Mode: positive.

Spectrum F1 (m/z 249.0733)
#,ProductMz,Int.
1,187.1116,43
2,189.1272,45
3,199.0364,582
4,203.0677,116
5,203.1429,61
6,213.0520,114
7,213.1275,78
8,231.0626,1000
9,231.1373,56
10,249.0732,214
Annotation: Tentatively Genipin, COC(=O)C1=COC(O)C2C(CO)=CCC12 (C11H14O5, [M+Na]+). Likely class: Prenol lipids. Retention time: 215 s.
Annotated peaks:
203.0677 C10H12NaO3+
231.0626 C11H12NaO4+
249.0732 precursor
Ranked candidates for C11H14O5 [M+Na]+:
57% Genipin, COC(=O)C1=COC(O)C2C(CO)=CCC12
7% COC(=O)C1=C2CCC(C)=C2C(O)OC1O
36% none of these

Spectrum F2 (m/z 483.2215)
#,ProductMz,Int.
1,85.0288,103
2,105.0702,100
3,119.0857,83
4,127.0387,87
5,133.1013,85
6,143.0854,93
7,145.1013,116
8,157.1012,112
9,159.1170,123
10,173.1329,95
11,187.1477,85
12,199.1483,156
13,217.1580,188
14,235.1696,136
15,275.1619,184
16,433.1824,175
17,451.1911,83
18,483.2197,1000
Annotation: Mass differences fit C12H20O10 to 159.1170. By mass alone: 173.1329 C13H17+, 159.1170 C12H15+, 157.1012 C12H13+, 145.1013 C11H13+, 143.0854 C11H11+, 133.1013 C10H13+, 127.0387 C6H7O3+, 119.0857 C9H11+, 105.0702 C8H9+, 85.0288 C4H5O2+. No formula scored well. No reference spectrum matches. Retention time: 215 s.

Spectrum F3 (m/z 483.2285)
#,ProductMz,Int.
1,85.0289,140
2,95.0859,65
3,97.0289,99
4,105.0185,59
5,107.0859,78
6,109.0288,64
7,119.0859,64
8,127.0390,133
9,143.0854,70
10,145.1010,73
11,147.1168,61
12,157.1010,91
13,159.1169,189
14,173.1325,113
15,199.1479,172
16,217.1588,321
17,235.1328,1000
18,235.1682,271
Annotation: By mass alone: 173.1325 C13H17+, 159.1169 C12H15+, 157.1010 C12H13+, 147.1168 C11H15+, 145.1010 C11H13+, 143.0854 C11H11+, 127.0390 C6H7O3+, 119.0859 C9H11+, 109.0288 C6H5O2+, 107.0859 C8H11+, 105.0185 C3H5O4+, 97.0289 C5H5O2+, 95.0859 C7H11+, 85.0289 C4H5O2+. Ranked ion formulas (unconfirmed): C27H32FN2O5+ (score 0.08, explains 93%). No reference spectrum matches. Retention time: 218 s.

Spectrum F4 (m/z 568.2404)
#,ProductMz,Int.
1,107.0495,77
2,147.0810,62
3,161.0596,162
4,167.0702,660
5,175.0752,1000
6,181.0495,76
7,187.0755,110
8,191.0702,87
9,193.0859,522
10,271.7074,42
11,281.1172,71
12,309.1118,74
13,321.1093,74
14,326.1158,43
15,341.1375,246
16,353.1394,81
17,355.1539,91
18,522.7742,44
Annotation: [M+NH4]+ of C27H34O12; a weak lead is COc1cc(C2Oc3c(OC)cc(C=CCO)cc3C2COC2OC(CO)C(O)C(O)C2O)cc(OC)c1O or something close to it. Likely class: 2-arylbenzofuran flavonoids. Retention time: 210 s.
Annotated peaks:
107.0495 C7H7O+
147.0810 C10H11O+
161.0596 C10H9O2+
167.0702 C9H11O3+
175.0752 C11H11O2+
181.0495 C9H9O4+
187.0755 C12H11O2+
191.0702 C11H11O3+
193.0859 C11H13O3+
281.1172 C18H17O3+
309.1118 C19H17O4+
355.1539 C21H23O5+

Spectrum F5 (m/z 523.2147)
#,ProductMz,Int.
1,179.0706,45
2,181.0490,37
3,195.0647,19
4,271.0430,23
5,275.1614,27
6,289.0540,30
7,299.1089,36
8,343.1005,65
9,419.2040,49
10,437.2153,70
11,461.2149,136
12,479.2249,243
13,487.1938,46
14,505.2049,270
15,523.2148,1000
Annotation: Best ion formula, uncertain: C24H36NaO11+. Retention time: 218 s.
Annotated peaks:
179.0706 C10H11O3+
181.0490 C9H9O4+
195.0647 C10H11O4+
271.0430 C9H12NaO8+
275.1614 C15H24NaO3+
289.0540 C9H14NaO9+
343.1005 C13H20NaO9+
419.2040 C21H32NaO7+
437.2153 C21H34NaO8+
461.2149 C23H34NaO8+
479.2249 C23H36NaO9+
505.2049 C24H34NaO10+
523.2148 precursor

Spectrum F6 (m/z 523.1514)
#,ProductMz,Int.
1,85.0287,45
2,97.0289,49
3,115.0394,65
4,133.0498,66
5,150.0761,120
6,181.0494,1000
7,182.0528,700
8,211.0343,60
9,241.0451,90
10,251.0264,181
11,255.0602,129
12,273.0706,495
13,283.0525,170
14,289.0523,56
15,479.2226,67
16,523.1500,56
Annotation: By mass alone: 150.0761 C5H12NO4+, 133.0498 C5H9O4+, 115.0394 C5H7O3+. No formula scored well. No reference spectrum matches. Retention time: 211 s.

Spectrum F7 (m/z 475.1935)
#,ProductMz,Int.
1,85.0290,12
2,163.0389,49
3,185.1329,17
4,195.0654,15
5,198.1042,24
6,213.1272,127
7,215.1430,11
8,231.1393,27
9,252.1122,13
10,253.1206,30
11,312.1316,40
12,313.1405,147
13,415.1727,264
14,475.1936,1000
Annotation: Likely formula C23H32O9 ([M+Na]+, ion C23H32NaO9+). Retention time: 224 s.
Annotated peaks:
85.0290 C4H5O2+
163.0389 C9H7O3+
185.1329 C14H17+
195.0654 C10H11O4+
213.1272 C15H17O+
215.1430 C15H19O+
253.1206 C15H18NaO2+
313.1405 C17H22NaO4+
415.1727 C21H28NaO7+
475.1936 precursor

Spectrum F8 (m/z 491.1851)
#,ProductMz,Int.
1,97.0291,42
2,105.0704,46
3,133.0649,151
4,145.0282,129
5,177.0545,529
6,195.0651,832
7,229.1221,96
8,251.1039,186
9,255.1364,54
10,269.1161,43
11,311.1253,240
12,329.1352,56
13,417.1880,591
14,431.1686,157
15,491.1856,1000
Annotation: By mass alone: 105.0704 C8H9+, 97.0291 C5H5O2+. No formula scored well. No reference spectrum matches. Retention time: 217 s.

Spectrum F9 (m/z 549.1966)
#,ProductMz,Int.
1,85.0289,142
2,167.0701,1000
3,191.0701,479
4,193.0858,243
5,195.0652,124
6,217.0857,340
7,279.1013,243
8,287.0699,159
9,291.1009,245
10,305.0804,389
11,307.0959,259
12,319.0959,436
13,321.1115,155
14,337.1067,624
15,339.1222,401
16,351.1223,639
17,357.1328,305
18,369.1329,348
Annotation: [M+H]+ of C27H32O12; a weak lead is COc1cc(C2Oc3c(OC)cc(C=CC=O)cc3C2COC2OC(CO)C(O)C(O)C2O)cc(OC)c1O or something close to it. Likely class: 2-arylbenzofuran flavonoids. Retention time: 220 s.
Annotated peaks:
85.0289 C4H5O2+
167.0701 C9H11O3+
191.0701 C11H11O3+
193.0858 C11H13O3+
195.0652 C10H11O4+
217.0857 C13H13O3+
279.1013 C18H15O3+
287.0699 C19H11O3+
337.1067 C20H17O5+
339.1222 C20H19O5+
351.1223 C21H19O5+
357.1328 C20H21O6+
369.1329 C21H21O6+
Ranked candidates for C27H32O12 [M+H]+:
29% COc1cc(C2Oc3c(OC)cc(C=CC=O)cc3C2COC2OC(CO)C(O)C(O)C2O)cc(OC)c1O
71% none of these

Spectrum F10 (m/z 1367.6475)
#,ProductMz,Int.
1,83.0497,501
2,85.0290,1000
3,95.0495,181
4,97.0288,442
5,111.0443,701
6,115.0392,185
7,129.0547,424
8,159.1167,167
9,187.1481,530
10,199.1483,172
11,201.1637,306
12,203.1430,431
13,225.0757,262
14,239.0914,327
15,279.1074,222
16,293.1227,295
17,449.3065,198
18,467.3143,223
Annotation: Best ion formula, uncertain: C64H103O31+. Retention time: 226 s.
Annotated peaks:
83.0497 C5H7O+
85.0290 C4H5O2+
95.0495 C6H7O+
97.0288 C5H5O2+
111.0443 C6H7O2+
115.0392 C5H7O3+
129.0547 C6H9O3+
159.1167 C12H15+
187.1481 C14H19+
199.1483 C15H19+
201.1637 C15H21+
203.1430 C14H19O+
225.0757 C11H13O5+
239.0914 C12H15O5+
279.1074 C11H19O8+
293.1227 C12H21O8+
449.3065 C30H41O3+

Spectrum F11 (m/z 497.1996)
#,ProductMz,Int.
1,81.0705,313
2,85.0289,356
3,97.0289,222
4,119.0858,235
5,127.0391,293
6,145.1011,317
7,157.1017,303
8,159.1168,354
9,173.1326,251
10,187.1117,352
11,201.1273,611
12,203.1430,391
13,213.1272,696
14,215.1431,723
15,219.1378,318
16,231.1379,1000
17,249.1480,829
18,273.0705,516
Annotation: Likely formula C24H32O11 ([M+H]+, ion C24H33O11+). Retention time: 212 s.
Annotated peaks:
81.0705 C6H9+
85.0289 C4H5O2+
97.0289 C5H5O2+
119.0858 C9H11+
127.0391 C6H7O3+
145.1011 C11H13+
157.1017 C12H13+
159.1168 C12H15+
173.1326 C13H17+
187.1117 C13H15O+
201.1273 C14H17O+
203.1430 C14H19O+
213.1272 C15H17O+
215.1431 C15H19O+
219.1378 C14H19O2+
231.1379 C15H19O2+
249.1480 C15H21O3+

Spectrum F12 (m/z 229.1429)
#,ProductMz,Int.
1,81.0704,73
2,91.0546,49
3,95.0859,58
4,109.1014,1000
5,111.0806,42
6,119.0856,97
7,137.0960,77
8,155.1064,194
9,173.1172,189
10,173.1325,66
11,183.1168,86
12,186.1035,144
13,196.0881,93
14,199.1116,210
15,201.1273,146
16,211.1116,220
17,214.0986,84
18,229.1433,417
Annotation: Likely formula C12H20O4 ([M+H]+, ion C12H21O4+). Retention time: 221 s.
Annotated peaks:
81.0704 C6H9+
91.0546 C7H7+
95.0859 C7H11+
109.1014 C8H13+
111.0806 C7H11O+
119.0856 C9H11+
137.0960 C9H13O+
155.1064 C9H15O2+
173.1172 C9H17O3+
229.1433 precursor

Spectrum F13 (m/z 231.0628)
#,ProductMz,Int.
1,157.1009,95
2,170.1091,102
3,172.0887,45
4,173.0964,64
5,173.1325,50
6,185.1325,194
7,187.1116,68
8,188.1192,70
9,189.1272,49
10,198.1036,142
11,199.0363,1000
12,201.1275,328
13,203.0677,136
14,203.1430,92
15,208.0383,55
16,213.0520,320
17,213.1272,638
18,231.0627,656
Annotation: Likely formula C11H12O4 ([M+Na]+, ion C11H12NaO4+). Retention time: 211 s.
Annotated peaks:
199.0363 C10H8NaO3+
203.0677 C10H12NaO3+
213.0520 C11H10NaO3+
231.0627 precursor

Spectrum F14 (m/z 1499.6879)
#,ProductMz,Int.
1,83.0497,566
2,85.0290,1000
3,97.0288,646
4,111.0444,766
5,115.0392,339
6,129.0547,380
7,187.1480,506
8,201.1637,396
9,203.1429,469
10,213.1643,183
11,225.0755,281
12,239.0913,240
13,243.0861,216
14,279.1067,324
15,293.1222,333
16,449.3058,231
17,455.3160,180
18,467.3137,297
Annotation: By mass alone: 129.0547 C6H9O3+, 115.0392 C5H7O3+, 111.0444 C6H7O2+, 97.0288 C5H5O2+, 85.0290 C4H5O2+, 83.0497 C5H7O+. No formula scored well. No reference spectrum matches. Retention time: 226 s.

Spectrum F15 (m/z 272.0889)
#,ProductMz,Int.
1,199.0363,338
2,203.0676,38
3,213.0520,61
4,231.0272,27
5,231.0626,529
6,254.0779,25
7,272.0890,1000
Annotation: Best ion formula, uncertain: C13H15NNaO4+. Another ion of the same compound would help confirm this. Retention time: 214 s.
Annotated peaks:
199.0363 C10H8NaO3+
203.0676 C10H12NaO3+
213.0520 C11H10NaO3+
231.0626 C11H12NaO4+
272.0890 precursor

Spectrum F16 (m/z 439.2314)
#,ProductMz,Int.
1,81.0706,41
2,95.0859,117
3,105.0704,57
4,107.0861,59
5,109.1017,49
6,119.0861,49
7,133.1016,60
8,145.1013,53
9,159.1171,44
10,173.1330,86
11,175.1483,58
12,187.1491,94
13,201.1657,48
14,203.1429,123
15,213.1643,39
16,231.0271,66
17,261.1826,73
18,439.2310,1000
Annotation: Best ion formula, uncertain: C21H36NaO8+. A better scan would help confirm this. Retention time: 225 s.
Annotated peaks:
81.0706 C6H9+
95.0859 C7H11+
105.0704 C8H9+
107.0861 C8H11+
109.1017 C8H13+
119.0861 C9H11+
133.1016 C10H13+
145.1013 C11H13+
159.1171 C12H15+
173.1330 C13H17+
175.1483 C13H19+
187.1491 C14H19+
203.1429 C14H19O+
213.1643 C16H21+
261.1826 C15H26NaO2+
439.2310 precursor

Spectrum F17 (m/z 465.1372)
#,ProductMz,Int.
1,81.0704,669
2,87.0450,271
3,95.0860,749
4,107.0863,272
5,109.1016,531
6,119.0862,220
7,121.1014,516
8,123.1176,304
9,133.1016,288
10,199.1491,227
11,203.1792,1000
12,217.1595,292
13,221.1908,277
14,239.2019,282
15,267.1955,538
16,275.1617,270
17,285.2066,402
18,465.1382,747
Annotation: By mass alone: 133.1016 C10H13+, 121.1014 C9H13+, 119.0862 C9H11+, 109.1016 C8H13+, 95.0860 C7H11+, 81.0704 C6H9+. No formula scored well. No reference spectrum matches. Retention time: 216 s.

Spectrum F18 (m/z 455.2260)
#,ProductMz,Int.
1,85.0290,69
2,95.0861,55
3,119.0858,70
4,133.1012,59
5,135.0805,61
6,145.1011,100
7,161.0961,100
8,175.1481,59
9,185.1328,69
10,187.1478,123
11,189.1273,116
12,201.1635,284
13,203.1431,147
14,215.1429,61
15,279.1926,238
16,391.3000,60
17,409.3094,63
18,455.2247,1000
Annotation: Likely formula C21H36O9 ([M+Na]+, ion C21H36NaO9+). A better scan would help confirm this. Retention time: 224 s.
Annotated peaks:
85.0290 C4H5O2+
95.0861 C7H11+
119.0858 C9H11+
133.1012 C10H13+
135.0805 C9H11O+
145.1011 C11H13+
161.0961 C11H13O+
175.1481 C13H19+
185.1328 C14H17+
187.1478 C14H19+
189.1273 C13H17O+
201.1635 C15H21+
203.1431 C14H19O+
215.1429 C15H19O+
279.1926 C15H28NaO3+
455.2247 precursor

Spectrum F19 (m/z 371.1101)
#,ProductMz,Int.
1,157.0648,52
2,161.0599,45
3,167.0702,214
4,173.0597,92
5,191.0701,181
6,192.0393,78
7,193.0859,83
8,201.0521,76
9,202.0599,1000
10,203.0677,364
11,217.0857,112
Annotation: Best ion formula, uncertain: C18H20NaO7+. Retention time: 219 s.
Annotated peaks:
157.0648 C11H9O+
161.0599 C10H9O2+
167.0702 C9H11O3+
173.0597 C11H9O2+
191.0701 C11H11O3+
193.0859 C11H13O3+
201.0521 C10H10NaO3+
202.0599 C10H11NaO3+•
203.0677 C10H12NaO3+
217.0857 C13H13O3+
Ranked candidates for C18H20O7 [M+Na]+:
12% COc1cc(C=CCO)ccc1OC(O)C(O)c1ccc(O)c(O)c1 (in silico)
88% none of these

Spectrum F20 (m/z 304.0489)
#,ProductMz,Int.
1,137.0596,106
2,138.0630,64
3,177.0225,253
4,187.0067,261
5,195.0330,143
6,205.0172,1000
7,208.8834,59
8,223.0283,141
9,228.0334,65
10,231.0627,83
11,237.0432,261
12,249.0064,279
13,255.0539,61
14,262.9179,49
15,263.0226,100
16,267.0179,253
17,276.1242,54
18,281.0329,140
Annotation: Ranked ion formulas (unconfirmed): C11H14NO7S+ (score 0.09, explains 57%). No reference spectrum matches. Retention time: 221 s.

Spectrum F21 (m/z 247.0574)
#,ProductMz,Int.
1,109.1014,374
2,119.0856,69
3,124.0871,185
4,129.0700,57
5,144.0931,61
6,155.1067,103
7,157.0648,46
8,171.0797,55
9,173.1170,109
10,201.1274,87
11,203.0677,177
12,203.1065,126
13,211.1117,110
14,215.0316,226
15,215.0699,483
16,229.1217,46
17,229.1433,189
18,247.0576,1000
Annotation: Likely formula C11H12O5 ([M+Na]+, ion C11H12NaO5+). Retention time: 222 s.

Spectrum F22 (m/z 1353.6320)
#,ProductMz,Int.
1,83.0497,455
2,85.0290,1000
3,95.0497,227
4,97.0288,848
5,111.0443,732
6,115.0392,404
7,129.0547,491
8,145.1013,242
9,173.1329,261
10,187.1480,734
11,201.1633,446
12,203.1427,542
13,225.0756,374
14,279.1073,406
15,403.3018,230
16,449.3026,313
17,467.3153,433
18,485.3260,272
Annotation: Best ion formula, uncertain: C63H101O31+. Retention time: 225 s.
Annotated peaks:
83.0497 C5H7O+
85.0290 C4H5O2+
95.0497 C6H7O+
97.0288 C5H5O2+
111.0443 C6H7O2+
115.0392 C5H7O3+
129.0547 C6H9O3+
145.1013 C11H13+
173.1329 C13H17+
187.1480 C14H19+
201.1633 C15H21+
203.1427 C14H19O+
225.0756 C11H13O5+
279.1073 C11H19O8+
467.3153 C30H43O4+
485.3260 C30H45O5+

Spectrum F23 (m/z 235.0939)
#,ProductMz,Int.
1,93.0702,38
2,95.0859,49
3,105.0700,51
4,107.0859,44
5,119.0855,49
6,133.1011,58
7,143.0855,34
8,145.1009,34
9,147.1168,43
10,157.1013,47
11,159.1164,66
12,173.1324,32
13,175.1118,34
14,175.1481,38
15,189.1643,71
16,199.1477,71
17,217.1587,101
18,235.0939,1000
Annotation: Likely formula C11H16O4 ([M+Na]+, ion C11H16NaO4+). Retention time: 220 s.
Annotated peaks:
93.0702 C7H9+
95.0859 C7H11+
105.0700 C8H9+
107.0859 C8H11+
119.0855 C9H11+
133.1011 C10H13+
143.0855 C11H11+
235.0939 precursor

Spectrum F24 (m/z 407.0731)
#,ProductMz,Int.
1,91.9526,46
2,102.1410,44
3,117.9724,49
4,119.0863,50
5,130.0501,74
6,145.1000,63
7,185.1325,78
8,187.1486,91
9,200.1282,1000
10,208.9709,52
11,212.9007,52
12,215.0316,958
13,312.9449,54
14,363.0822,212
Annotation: Best ion formula, uncertain: C20H16NaO8+. A better scan would help confirm this. Retention time: 211 s.

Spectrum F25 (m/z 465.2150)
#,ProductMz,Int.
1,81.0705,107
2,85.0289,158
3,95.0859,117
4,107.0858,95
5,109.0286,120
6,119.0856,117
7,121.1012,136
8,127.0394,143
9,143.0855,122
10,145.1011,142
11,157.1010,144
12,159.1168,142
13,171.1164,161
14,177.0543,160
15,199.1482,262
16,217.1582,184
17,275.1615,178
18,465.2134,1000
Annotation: By mass alone: 159.1168 C12H15+, 157.1010 C12H13+, 145.1011 C11H13+, 143.0855 C11H11+, 127.0394 C6H7O3+, 121.1012 C9H13+, 119.0856 C9H11+, 109.0286 C6H5O2+, 107.0858 C8H11+, 95.0859 C7H11+, 85.0289 C4H5O2+, 81.0705 C6H9+. No formula scored well. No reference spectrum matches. Retention time: 219 s.

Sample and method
Species: Stachytarpheta cayennensis
Instrument: Q Exactive
Extract: methanol-water (4:1)
Material: plant
Method: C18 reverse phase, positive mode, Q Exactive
Latitude and longitude as deposited: 21.63 N, 158.04 W
Data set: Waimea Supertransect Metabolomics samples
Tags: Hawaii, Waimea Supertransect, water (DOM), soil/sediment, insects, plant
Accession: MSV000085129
